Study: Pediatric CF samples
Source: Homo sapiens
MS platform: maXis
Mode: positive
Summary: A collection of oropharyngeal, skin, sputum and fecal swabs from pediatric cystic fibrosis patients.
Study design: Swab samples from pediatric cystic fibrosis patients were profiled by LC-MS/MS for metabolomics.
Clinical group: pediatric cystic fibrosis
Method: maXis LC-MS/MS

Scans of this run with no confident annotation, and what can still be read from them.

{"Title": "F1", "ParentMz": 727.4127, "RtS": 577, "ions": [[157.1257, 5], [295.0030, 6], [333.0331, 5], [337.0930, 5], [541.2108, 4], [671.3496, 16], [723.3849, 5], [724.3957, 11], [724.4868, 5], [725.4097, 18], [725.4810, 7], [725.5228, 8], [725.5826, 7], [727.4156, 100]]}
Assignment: Mass differences fit C4H8 to 671.3496.

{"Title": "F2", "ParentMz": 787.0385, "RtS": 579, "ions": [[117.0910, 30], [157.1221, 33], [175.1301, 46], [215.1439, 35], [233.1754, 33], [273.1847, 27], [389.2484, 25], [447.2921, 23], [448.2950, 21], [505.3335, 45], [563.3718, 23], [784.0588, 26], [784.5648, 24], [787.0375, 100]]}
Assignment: By mass alone: 157.1221 C9H17O2+, 117.0910 C6H13O2+.

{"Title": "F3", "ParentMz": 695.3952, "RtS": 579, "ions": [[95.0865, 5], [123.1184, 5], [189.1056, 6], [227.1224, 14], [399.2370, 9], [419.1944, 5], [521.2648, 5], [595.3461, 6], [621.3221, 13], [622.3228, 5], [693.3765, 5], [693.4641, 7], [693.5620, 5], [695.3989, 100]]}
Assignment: Unassigned.

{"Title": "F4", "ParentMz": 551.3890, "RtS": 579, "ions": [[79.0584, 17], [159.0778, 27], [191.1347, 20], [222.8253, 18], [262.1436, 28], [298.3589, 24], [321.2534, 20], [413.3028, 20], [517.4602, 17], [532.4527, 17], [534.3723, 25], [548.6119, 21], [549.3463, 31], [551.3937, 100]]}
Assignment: Tentative composition C30H56NaO7+. This ion alone may not settle the call.

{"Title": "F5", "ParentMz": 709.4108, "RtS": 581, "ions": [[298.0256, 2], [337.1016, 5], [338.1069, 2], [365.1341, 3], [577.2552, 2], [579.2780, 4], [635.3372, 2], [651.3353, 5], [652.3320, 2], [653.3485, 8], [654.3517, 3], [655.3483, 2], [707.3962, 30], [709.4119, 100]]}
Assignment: Tentative formulas, best first: C31H66O15P+ (76% of fragment height). Mass differences fit C4H8 to 653.3485.

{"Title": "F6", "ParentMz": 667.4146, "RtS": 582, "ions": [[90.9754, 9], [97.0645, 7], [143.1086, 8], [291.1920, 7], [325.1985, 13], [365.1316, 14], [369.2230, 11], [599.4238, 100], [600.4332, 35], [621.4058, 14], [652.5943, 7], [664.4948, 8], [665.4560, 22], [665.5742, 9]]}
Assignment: Tentative composition C38H60NaO8+. This scan alone may not settle the call.
Peak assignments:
- 97.0645 C6H9O+
- 291.1920 C16H28NaO3+
- 369.2230 C18H34NaO6+

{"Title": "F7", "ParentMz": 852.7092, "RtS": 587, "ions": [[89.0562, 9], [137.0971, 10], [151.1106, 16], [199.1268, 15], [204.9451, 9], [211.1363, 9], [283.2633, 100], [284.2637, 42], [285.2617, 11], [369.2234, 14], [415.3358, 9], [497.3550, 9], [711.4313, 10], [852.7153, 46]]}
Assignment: Tentative composition C54H94NO6+.
Peak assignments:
- 151.1106 C10H15O+
- 283.2633 C18H35O2+
- 415.3358 C31H43+
- 852.7153 precursor

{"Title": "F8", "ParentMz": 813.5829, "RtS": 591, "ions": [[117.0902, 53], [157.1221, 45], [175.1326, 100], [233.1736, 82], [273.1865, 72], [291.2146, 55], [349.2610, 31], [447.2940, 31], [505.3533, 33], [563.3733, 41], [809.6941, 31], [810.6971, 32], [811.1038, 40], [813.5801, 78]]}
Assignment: By mass alone: 157.1221 C9H17O2+.

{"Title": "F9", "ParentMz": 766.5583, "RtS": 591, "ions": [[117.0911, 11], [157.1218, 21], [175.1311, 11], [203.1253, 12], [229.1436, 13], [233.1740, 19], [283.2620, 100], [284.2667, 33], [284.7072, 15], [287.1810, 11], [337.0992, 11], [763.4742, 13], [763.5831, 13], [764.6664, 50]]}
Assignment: By mass alone: 157.1218 C9H17O2+, 117.0911 C6H13O2+.

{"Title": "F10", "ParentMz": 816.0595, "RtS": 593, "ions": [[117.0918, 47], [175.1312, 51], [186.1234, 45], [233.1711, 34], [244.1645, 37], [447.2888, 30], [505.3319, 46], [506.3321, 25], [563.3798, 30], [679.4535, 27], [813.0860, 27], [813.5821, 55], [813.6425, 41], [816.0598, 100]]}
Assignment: Unassigned.

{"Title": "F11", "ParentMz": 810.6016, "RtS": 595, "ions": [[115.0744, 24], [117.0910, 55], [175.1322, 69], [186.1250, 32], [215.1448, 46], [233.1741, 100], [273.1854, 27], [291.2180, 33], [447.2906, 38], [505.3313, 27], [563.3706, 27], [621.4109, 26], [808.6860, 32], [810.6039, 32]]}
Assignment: A weak lead: PC 38:4, C46H84NO8P, [M+H]+. This scan alone may not settle the call.
Peak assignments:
- 115.0744 C6H11O2+
- 117.0910 C6H13O2+
- 175.1322 C9H19O3+
- 233.1741 C12H25O4+
- 273.1854 C18H25O2+
- 291.2180 C18H29NO2+•
- 447.2906 C26H42NO3P+•
- 505.3313 C29H48NO4P+•
- 563.3706 C29H56O8P+
- 621.4109 C35H60NO6P+•
- 810.6039 precursor

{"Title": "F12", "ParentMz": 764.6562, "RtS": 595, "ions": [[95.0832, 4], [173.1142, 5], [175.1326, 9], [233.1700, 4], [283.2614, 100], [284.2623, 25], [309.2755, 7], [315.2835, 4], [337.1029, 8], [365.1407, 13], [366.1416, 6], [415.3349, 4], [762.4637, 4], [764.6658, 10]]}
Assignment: Tentative composition C43H90NO9+. This scan alone may not settle the call.
Chance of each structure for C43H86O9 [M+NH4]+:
- CCCCCCCCCCCCCCCC(=O)OCCOCCOCCOCCOCCOCCOCCOCCCCCCCCCCCCC, p=0.34
- something else, p=0.66
Peak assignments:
- 175.1326 C9H19O3+
- 283.2614 C18H35O2+
- 415.3349 C31H43+
- 764.6658 precursor

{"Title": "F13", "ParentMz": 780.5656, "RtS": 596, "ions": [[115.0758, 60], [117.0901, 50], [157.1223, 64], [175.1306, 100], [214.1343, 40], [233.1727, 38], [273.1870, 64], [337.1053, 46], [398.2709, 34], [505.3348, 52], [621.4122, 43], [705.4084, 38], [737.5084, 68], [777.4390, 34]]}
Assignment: By mass alone: 157.1223 C9H17O2+, 115.0758 C6H11O2+.

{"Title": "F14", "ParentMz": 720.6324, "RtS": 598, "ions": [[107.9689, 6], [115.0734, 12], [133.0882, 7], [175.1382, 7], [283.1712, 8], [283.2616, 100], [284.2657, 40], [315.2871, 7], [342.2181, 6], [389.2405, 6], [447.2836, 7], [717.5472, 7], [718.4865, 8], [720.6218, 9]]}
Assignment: [M+NH4]+ of C41H82O8; a weak lead is CCCCCCCCCCCCCCCC(=O)OCCOCCOCCOCCOCCOCCOCCCCCCCCCCCCC or something close to it. This scan alone may not settle the call.
Chance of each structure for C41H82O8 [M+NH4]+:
- CCCCCCCCCCCCCCCC(=O)OCCOCCOCCOCCOCCOCCOCCCCCCCCCCCCC, p=0.57
- something else, p=0.43
Peak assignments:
- 283.2616 C18H35O2+
- 315.2871 C19H39O3+

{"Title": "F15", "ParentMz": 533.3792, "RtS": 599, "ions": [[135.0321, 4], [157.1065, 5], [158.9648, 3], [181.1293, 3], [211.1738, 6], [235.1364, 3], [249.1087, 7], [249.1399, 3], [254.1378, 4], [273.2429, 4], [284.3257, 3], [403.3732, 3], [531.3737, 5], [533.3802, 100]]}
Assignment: Tentative composition C30H54NaO6+. This ion alone may not settle the call.

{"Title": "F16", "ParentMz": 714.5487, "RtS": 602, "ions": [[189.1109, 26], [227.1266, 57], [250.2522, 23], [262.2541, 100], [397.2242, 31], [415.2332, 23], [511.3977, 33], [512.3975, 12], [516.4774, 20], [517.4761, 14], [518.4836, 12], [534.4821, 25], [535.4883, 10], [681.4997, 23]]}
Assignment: Ion formula C40H76NO9+; adduct and structure open.
Peak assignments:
- 189.1109 C9H17O4+
- 227.1266 C12H19O4+
- 250.2522 C17H32N+
- 415.2332 C21H35O8+
- 511.3977 C30H55O6+
- 516.4774 C34H62NO2+ loss of C6H14O7
- 517.4761 C38H61+ loss of C2H15NO9
- 518.4836 C38H62+•

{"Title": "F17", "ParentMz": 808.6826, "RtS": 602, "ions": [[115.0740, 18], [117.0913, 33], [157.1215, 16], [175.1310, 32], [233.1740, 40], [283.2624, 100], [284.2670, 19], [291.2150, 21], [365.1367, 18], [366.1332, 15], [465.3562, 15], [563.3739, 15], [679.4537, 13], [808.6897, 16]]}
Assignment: [M+NH4]+ of C45H90O10; a weak lead is CCCCCCCCCCCCCCCC(=O)OCCOCCOCCOCCOCCOCCOCCOCCOCCCCCCCCCCCCC or something close to it. This scan alone may not settle the call.
Chance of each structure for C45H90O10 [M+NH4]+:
- CCCCCCCCCCCCCCCC(=O)OCCOCCOCCOCCOCCOCCOCCOCCOCCCCCCCCCCCCC, p=0.57
- something else, p=0.43
Peak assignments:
- 117.0913 C6H13O2+
- 157.1215 C9H17O2+
- 233.1740 C12H25O4+
- 283.2624 C18H35O2+
- 291.2150 C15H31O5+
- 808.6897 precursor

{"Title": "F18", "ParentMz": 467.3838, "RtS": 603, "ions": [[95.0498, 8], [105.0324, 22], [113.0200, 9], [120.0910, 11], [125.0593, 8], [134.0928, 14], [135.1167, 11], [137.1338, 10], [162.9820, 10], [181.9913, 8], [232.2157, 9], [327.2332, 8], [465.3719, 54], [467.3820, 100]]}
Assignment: Tentative composition C30H52NaO2+. This scan alone may not settle the call.

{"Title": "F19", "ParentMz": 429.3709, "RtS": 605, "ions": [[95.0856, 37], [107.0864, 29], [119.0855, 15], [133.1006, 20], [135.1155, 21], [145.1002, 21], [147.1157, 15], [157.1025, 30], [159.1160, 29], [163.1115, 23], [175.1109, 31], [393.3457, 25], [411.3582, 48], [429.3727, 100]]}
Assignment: Ion formula C29H49O2+; adduct and structure open.

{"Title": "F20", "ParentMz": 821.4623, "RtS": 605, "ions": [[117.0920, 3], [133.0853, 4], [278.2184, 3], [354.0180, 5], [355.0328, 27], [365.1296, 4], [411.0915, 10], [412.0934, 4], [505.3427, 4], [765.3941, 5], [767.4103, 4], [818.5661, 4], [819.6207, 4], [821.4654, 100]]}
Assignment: Tentative composition C42H70NaO14+. This scan alone may not settle the call.

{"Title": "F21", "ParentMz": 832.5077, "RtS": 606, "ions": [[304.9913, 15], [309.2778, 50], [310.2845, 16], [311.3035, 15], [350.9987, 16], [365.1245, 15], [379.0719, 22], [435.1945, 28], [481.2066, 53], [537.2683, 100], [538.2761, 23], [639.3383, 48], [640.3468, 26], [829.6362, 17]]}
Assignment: Not annotated.

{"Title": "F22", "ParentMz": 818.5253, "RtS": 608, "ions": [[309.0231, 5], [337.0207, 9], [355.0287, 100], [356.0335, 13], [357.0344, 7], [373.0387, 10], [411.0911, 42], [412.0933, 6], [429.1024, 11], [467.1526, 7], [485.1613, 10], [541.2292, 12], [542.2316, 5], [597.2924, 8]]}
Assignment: Tentative composition C42H76NO14+. This ion alone may not settle the call.
Peak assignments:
- 309.0231 C13H9O9+
- 355.0287 C14H11O11+
- 373.0387 C14H13O12+
- 411.0911 C18H19O11+
- 429.1024 C18H21O12+

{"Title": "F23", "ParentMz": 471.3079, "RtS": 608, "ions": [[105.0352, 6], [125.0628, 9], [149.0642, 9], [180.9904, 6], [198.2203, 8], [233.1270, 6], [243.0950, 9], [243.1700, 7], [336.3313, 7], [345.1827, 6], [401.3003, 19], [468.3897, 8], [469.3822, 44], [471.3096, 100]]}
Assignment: Tentative composition C27H44NaO5+. This ion alone may not settle the call.

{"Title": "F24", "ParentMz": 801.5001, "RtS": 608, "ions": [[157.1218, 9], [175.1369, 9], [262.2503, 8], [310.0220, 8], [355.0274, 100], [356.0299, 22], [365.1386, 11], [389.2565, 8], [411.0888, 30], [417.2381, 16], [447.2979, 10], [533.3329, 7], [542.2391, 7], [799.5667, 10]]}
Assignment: Tentative composition C42H73O14+. This scan alone may not settle the call.
Peak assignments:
- 157.1218 C9H17O2+
- 355.0274 C14H11O11+
- 365.1386 C22H21O5+
- 411.0888 C18H19O11+
- 533.3329 C27H49O10+

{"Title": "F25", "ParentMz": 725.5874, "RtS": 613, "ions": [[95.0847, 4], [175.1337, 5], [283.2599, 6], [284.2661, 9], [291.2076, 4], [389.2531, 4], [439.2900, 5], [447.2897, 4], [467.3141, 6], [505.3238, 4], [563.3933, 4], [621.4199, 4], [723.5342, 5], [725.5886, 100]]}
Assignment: Tentative composition C41H82NaO8+. This ion alone may not settle the call.

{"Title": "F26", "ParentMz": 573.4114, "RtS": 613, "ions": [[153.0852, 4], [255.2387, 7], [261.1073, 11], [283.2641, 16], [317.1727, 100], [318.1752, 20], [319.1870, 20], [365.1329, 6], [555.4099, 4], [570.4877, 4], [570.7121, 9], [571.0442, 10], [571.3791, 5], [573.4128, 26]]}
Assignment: Tentative composition C33H58NaO6+. This scan alone may not settle the call.
Peak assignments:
- 317.1727 C17H26NaO4+
- 319.1870 C17H28NaO4+
- 573.4128 precursor

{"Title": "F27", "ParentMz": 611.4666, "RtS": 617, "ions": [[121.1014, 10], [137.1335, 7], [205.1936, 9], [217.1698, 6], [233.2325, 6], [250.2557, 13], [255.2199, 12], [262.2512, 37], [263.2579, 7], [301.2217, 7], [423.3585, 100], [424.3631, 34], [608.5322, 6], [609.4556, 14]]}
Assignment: Tentative composition C39H63O5+. This scan alone may not settle the call.

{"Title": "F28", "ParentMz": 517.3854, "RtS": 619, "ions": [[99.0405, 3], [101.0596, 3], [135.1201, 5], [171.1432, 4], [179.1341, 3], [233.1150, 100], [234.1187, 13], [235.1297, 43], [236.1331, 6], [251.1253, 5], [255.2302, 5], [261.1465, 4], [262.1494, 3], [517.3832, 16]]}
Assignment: Tentative composition C30H54NaO5+. This ion alone may not settle the call.
Peak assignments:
- 233.1150 C12H18NaO3+
- 235.1297 C12H20NaO3+
- 251.1253 C12H20NaO4+
- 255.2302 C16H31O2+
- 517.3832 precursor

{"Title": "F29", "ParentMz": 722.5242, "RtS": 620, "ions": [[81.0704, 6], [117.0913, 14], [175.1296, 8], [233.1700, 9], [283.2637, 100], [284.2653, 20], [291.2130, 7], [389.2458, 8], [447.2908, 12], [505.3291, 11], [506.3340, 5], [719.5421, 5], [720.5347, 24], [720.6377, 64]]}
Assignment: By mass alone: 117.0913 C6H13O2+, 81.0704 C6H9+.
